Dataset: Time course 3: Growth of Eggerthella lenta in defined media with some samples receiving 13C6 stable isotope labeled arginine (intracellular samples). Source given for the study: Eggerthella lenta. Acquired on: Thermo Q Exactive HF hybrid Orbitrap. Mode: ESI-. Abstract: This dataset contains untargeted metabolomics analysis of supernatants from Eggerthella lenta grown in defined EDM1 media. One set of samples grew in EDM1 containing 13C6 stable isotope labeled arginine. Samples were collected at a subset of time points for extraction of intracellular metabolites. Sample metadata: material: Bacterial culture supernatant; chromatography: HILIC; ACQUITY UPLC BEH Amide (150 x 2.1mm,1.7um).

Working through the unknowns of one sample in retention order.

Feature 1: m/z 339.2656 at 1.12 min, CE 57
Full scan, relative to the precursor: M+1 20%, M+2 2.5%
214.1813 -> 100 C12H24NO2-; 339.2655 -> 95 precursor; 240.1605 -> 32 C13H22NO3- (C6H13N lost); 183.0123 -> 11; 102.9485 -> 6; 146.9390 -> 6
119.0500 -> 4 C8H7O-; 190.9283 -> 4; 79.9574 -> 3; 196.1710 -> 3; 87.9253 -> 2; 103.9201 -> 2
90.9331 -> 2; 214.1307 -> 1
Assignment: [M-H]- of C19H36N2O3; probably CUDA (internal standard), O=C(O)CCCCCCCCCCCNC(=O)NC1CCCCC1 or a near isomer. This scan alone may not settle the call. Confidence 0.79.
Chance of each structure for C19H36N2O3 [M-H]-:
0.39 CUDA (internal standard), O=C(O)CCCCCCCCCCCNC(=O)NC1CCCCC1
0.61 none of these

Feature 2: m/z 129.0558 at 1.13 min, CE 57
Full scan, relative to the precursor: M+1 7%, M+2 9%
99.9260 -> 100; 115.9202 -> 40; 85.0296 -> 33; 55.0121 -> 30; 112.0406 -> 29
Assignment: Likely formula C6H10O3 ([M-H]-, ion C6H9O3-). Much of the strong signal is not assigned to this ion.

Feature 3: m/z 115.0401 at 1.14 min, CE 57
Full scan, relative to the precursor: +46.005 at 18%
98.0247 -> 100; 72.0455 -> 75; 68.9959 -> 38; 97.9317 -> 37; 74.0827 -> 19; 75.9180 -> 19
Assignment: Best ion formula, uncertain: C5H7O3-. This scan alone may not settle the call. Much of the strong signal is not assigned to this ion.
